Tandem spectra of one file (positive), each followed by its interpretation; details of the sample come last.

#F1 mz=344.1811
181.0972:999[C9H13N2O2+] 209.0921:879[C10H13N2O3+] 118.0862:875[C5H12NO2+] 116.0706:764[C5H10NO2+] 201.1233:382[C9H17N2O3+] 229.1183:301[C10H17N2O4+] 215.1392:232[C10H19N2O3+] 84.0445:193[C4H6NO+] 227.1028:146[C10H15N2O4+] 102.0550:145[C4H8NO2+] 199.1076:99[C9H15N2O3+] 326.1703:90[C15H24N3O5+ (H2O lost)] 344.1839:58[precursor] 183.1128:51[C9H15N2O2+] 245.1122:47 183.1491:46[C10H19N2O+] 231.1169:45 129.1023:34 86.0966:32 230.1135:31
Assignment: [M+H]+ of C15H25N3O6; probably Glu-Val-Pro, CC(C)C(NC(=O)C(N)CCC(=O)O)C(=O)N1CCCC1C(=O)O or a near isomer. Likely class: Carboxylic acids and derivatives. Eluted at 32 s.
Structure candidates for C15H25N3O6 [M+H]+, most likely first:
- Glu-Val-Pro, CC(C)C(NC(=O)C(N)CCC(=O)O)C(=O)N1CCCC1C(=O)O: 0.72
- other: 0.28

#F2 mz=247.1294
116.0706:999[C5H10NO2+] 201.1232:924[C9H17N2O3+ (CH2O2 lost)] 86.0965:874[C5H12N+] 104.0528:696 132.1019:483[C6H14NO2+] 183.1129:277[C9H15N2O2+ (CH2O2 + H2O lost)] 88.0394:246[C3H6NO2+] 141.1022:216[C7H13N2O+] 166.0863:183[C9H12NO2+ (CH7NO3 lost)] 247.1295:144[precursor] 212.0917:141[C10H14NO4+ (H2O + NH3 lost)] 229.1185:123[C10H17N2O4+ (H2O lost)] 155.1179:113[C8H15N2O+ (C2H4O4 lost)] 187.1077:102[C8H15N2O3+ (C2H4O2 lost)] 156.1020:95[C8H14NO2+ (C2H5NO3 lost)] 199.1076:95[C9H15N2O3+ (CH4O2 lost)] 181.0608:84[C8H9N2O3+ (C2H10O2 lost)] 118.0862:69[C5H12NO2+] 84.0445:66[C4H6NO+] 184.0971:62[C9H14NO3+ (CH5NO2 lost)] 213.0952:56 167.0898:48
Assignment: Ion C10H19N2O5+, likely [M+H]+ of C10H18N2O5; structure open. Eluted at 37 s.
Structure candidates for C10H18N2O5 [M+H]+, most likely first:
- Asp-Ile, CCC(C)C(NC(=O)C(N)CC(=O)O)C(=O)O: 0.09
- aspartylleucine, CC(C)CC(NC(=O)C(N)CC(=O)O)C(=O)O: 0.06
- other: 0.85

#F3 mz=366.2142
251.1503:999[C12H19N4O2+] 110.0713:783[C5H8N3+] 223.1555:656[C11H19N4O+] 267.0951:600 203.1025:436[C8H15N2O4+] 178.1339:244[C10H16N3+] 166.0613:243[C7H8N3O2+] 136.0758:216[C8H10NO+] 234.1238:193[C12H16N3O2+] 180.0268:136 249.0829:129 366.2145:114[precursor] 170.0425:111 138.0662:96[C6H8N3O+] 233.1284:94[C13H17N2O2+] 86.0966:92[C5H12N+] 235.1190:82[C11H15N4O2+] 229.1551:78[C11H21N2O3+] 138.0527:68 261.1235:66[C14H17N2O3+] 237.1213:66 206.1288:63[C11H16N3O+]
Assignment: [M+H]+ of C17H27N5O4; a weak lead is CC(C)CC(N)C(=O)NC(Cc1cnc[nH]1)C(=O)N1CCCC1C(=O)O or something close to it. Eluted at 40 s.
Structure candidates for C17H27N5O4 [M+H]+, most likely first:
- CC(C)CC(N)C(=O)NC(Cc1cnc[nH]1)C(=O)N1CCCC1C(=O)O: 0.39
- CCC(C)C(N)C(=O)NC(Cc1cnc[nH]1)C(=O)N1CCCC1C(=O)O: 0.17
- other: 0.44

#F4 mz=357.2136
244.1292:999[C10H18N3O4+] 147.0764:424[C5H11N2O3+] 357.2135:309[precursor] 211.1441:145[C11H19N2O2+] 183.1492:143[C10H19N2O+] 130.0499:130[C5H8NO3+] 129.1022:118[C6H13N2O+] 86.0966:93[C5H12N+] 227.1027:86[C10H15N2O4+] 84.0809:53[C5H10N+] 84.0445:32 240.1344:32
Assignment: [M+H]+ of C16H28N4O5; a weak lead is Ile-Pro-Gln, CCC(C)C(N)C(=O)N1CCCC1C(=O)NC(CCC(N)=O)C(=O)O or something close to it. Eluted at 40 s.
Structure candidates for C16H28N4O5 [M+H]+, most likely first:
- Ile-Pro-Gln, CCC(C)C(N)C(=O)N1CCCC1C(=O)NC(CCC(N)=O)C(=O)O: 0.12
- Leu-Pro-Gln, CC(C)CC(N)C(=O)N1CCCC1C(=O)NC(CCC(N)=O)C(=O)O: 0.12
- other: 0.76

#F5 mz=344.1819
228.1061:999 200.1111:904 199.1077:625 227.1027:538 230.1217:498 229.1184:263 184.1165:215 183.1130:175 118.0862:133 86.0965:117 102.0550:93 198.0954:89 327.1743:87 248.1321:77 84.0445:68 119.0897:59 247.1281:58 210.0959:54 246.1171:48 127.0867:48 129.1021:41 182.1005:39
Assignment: Composition C15H26N3O6+; not identified further. This scan alone may not settle the call. Eluted at 40 s.

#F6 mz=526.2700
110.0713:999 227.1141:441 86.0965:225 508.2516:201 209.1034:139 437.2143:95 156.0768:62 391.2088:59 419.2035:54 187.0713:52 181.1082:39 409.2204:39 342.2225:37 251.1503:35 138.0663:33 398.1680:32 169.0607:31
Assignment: Small ions: 156.0768 C6H10N3O2+, 110.0713 C5H8N3+, 86.0965 C5H12N+. Commonly read as 110.0713 (histidine immonium), 86.0965 (leucine or isoleucine immonium), though other structures fit. Eluted at 41 s.

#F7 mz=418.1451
102.0550:999[C4H8NO2+] 148.0605:593[C5H10NO4+] 84.0445:519[C4H6NO+] 130.0499:481[C5H8NO3+] 241.0822:141[C10H13N2O5+] 259.0924:92[C10H15N2O6+] 114.0550:80[C5H8NO2+] 271.0923:58[C11H15N2O6+]
Assignment: Ion C16H24N3O10+, likely [M+H]+ of C16H23N3O10; structure open. Eluted at 41 s.

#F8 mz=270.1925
270.1924:999[precursor] 211.1443:754[C11H19N2O2+ (CH5N3 lost)] 183.1493:233[C10H19N2O+ (C2H5N3O lost)] 253.1659:139[C12H21N4O2+ (NH3 lost)] 98.0601:52[C5H8NO+] 210.1603:28 182.1653:26 229.1546:26
Assignment: [M+H]+ of C12H23N5O2; a weak lead is cyclo(L-Leu-Arg), CC(C)CC1NC(=O)C(CCCNC(=N)N)NC1=O or something close to it. Likely class: Carboxylic acids and derivatives. Eluted at 45 s.
Structure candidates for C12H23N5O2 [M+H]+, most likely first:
- cyclo(L-Leu-Arg), CC(C)CC1NC(=O)C(CCCNC(=N)N)NC1=O: 0.36
- CCC(C)C1NC(=O)C(CCCNC(=N)N)NC1=O (in silico): 0.08
- other: 0.56

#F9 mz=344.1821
199.1078:999[C9H15N2O3+] 227.1029:921[C10H15N2O4+] 229.1185:483[C10H17N2O4+] 344.1821:479[precursor] 183.1130:254[C9H15N2O2+] 247.1292:100[C10H19N2O5+ (C5H7NO lost)] 118.0863:87[C5H12NO2+] 197.0921:77[C9H13N2O3+] 102.0551:74[C4H8NO2+] 245.1133:53[C10H17N2O5+ (C5H9NO lost)] 84.0445:51[C4H6NO+] 326.1708:44[C15H24N3O5+ (H2O lost)] 127.0867:38 148.0606:32
Assignment: [M+H]+ of C15H25N3O6; a weak lead is Pro-Glu-Val, CC(C)C(NC(=O)C(CCC(=O)O)NC(=O)C1CCCN1)C(=O)O or something close to it. Eluted at 46 s.
Structure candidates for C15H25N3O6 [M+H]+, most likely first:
- Pro-Glu-Val, CC(C)C(NC(=O)C(CCC(=O)O)NC(=O)C1CCCN1)C(=O)O: 0.62
- other: 0.38

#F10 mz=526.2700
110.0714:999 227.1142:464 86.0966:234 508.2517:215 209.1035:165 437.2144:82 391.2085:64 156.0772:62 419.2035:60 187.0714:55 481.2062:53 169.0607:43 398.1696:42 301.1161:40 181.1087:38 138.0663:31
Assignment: Small ions: 156.0772 C6H10N3O2+, 110.0714 C5H8N3+, 86.0966 C5H12N+. Commonly read as 110.0714 (histidine immonium), 86.0966 (leucine or isoleucine immonium), though other structures fit. Eluted at 46 s.

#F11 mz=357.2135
244.1293:999[C10H18N3O4+] 147.0765:422[C5H11N2O3+] 357.2140:349[precursor] 183.1493:195[C10H19N2O+] 86.0966:168[C5H12N+] 211.1443:153[C11H19N2O2+] 130.0500:132[C5H8NO3+] 129.1023:132[C6H13N2O+] 84.0810:83[C5H10N+] 227.1029:79[C10H15N2O4+] 116.0707:57[C5H10NO2+] 84.0445:51[C4H6NO+] 211.1088:49[C10H15N2O3+] 240.1343:39 242.1493:34
Assignment: [M+H]+ of C16H28N4O5; a weak lead is Ile-Pro-Gln, CCC(C)C(N)C(=O)N1CCCC1C(=O)NC(CCC(N)=O)C(=O)O or something close to it. Eluted at 46 s.
Structure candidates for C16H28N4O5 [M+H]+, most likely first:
- Ile-Pro-Gln, CCC(C)C(N)C(=O)N1CCCC1C(=O)NC(CCC(N)=O)C(=O)O: 0.12
- Leu-Pro-Gln, CC(C)CC(N)C(=O)N1CCCC1C(=O)NC(CCC(N)=O)C(=O)O: 0.12
- other: 0.76

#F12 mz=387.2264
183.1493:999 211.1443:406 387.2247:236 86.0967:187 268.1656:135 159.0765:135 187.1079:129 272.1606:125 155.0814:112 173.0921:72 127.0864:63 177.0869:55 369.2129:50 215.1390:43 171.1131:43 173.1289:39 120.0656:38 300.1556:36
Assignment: Small ions: 173.0921 C7H13N2O3+, 159.0765 C6H11N2O3+, 155.0814 C7H11N2O2+, 127.0864 C6H11N2O+, 86.0967 C5H12N+. Commonly read as 86.0967 (leucine or isoleucine immonium), though other structures fit. Formula candidates: C22H31N2O4+ (79% of fragment height). Eluted at 47 s.

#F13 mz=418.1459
102.0550:999[C4H8NO2+] 84.0445:561[C4H6NO+] 148.0605:521[C5H10NO4+] 130.0500:470[C5H8NO3+] 241.0817:122[C10H13N2O5+] 114.0550:87[C5H8NO2+] 259.0921:70[C10H15N2O6+] 271.0930:53[C11H15N2O6+] 243.0975:34
Assignment: Ion C16H24N3O10+, likely [M+H]+ of C16H23N3O10; structure open. Eluted at 47 s.

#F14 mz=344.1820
86.0966:999[C5H12N+] 229.1063:491 201.1124:444[C10H17O4+] 118.0865:432[C5H12NO2+] 199.1086:416[C9H15N2O3+] 228.1061:375 231.1232:283[C11H19O5+] 200.1115:251 152.0572:244[C7H8N2O2+•] 84.0810:244[C5H10N+] 129.1020:222[C6H13N2O+] 227.1038:207[C10H15N2O4+] 262.1392:186[C10H20N3O5+ (C5H6O lost)] 230.1214:161 173.1292:155[C8H17N2O2+] 130.0868:152[C6H12NO2+] 147.1131:152[C6H15N2O2+] 187.1436:110[C9H19N2O2+] 183.1128:106[C9H15N2O2+] 185.1183:101[C10H17O3+] 102.0552:84[C4H8NO2+] 87.1000:51
Assignment: Ion C15H26N3O6+, likely [M+H]+ of C15H25N3O6; structure open. Eluted at 47 s.

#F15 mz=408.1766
245.1133:999[C10H17N2O5+] 136.0758:282[C8H10NO+] 408.1772:165[precursor] 233.1287:138[C13H17N2O2+] 261.1235:112[C14H17N2O3+] 148.0607:55[C5H10NO4+]
Assignment: [M+H]+ of C19H25N3O7; probably Tyr-Pro-Glu, NC(Cc1ccc(O)cc1)C(=O)N1CCCC1C(=O)NC(CCC(=O)O)C(=O)O or a near isomer. Likely class: Polypeptides. Eluted at 48 s.
Structure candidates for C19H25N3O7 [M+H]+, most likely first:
- Tyr-Pro-Glu, NC(Cc1ccc(O)cc1)C(=O)N1CCCC1C(=O)NC(CCC(=O)O)C(=O)O: 0.77
- other: 0.23

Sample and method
The study covers: Pseudomonas, Bacillus
Instrument: Q Exactive
This injection: time: 96 h; medium: LB agar
Data set: Pseud Bac timecourse 2
